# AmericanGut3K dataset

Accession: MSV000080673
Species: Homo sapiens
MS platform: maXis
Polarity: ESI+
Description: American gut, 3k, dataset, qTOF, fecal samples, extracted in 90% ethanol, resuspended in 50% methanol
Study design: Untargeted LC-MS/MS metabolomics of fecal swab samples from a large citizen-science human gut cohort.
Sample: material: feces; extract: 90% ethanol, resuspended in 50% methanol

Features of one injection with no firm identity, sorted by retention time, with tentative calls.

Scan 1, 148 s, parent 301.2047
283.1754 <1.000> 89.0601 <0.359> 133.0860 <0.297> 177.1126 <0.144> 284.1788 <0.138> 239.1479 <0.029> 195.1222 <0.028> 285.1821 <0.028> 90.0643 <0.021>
Low-mass fragments fit 89.0601 C4H9O2+. No confident formula. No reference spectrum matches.

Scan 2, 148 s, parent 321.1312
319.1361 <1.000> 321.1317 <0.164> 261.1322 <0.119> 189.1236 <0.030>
Tentative composition C15H22NaO6+. Another ion of the same compound would help confirm this. Some main peaks are unassigned, so the spectrum may be mixed.

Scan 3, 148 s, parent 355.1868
355.1866 <1.000>[C17H27N2O6+ (precursor)] 255.1352 <0.100>[C12H19N2O4+ loss of C5H8O2] 237.1231 <0.069>[C12H17N2O3+ loss of C5H10O3] 195.1134 <0.068>[C10H15N2O2+ loss of C7H12O4] 295.1643 <0.045>[C15H23N2O4+ loss of C2H4O2] 137.0714 <0.044>[C7H9N2O+] 256.1338 <0.035>[C16H18NO2+ loss of CH9NO4] 211.1094 <0.031> 268.1321 <0.031>[C14H20O5+•] 144.1030 <0.030>[C7H14NO2+] 155.0839 <0.024> 86.0945 <0.021> 314.1792 <0.020> 187.0671 <0.019> 338.1670 <0.019> 177.1014 <0.018> 164.0682 <0.017> 283.1698 <0.016> 338.0860 <0.016> 268.3268 <0.016> 273.0866 <0.015> 139.0783 <0.015>
C17H27N2O6+; most likely C17H26N2O6 as [M+H]+. No structure assigned. A better scan would help confirm this. (p = 0.75).
Chance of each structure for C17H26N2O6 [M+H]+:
C=CC1CC1(NC(=O)C1CC(O)CN1C(=O)OC(C)(C)C)C(=O)OC 25%
COC(=O)C1CCC2OC3(CCN(C(=O)OC(C)(C)C)CC3)C(=O)N21 9%
none of these 66%
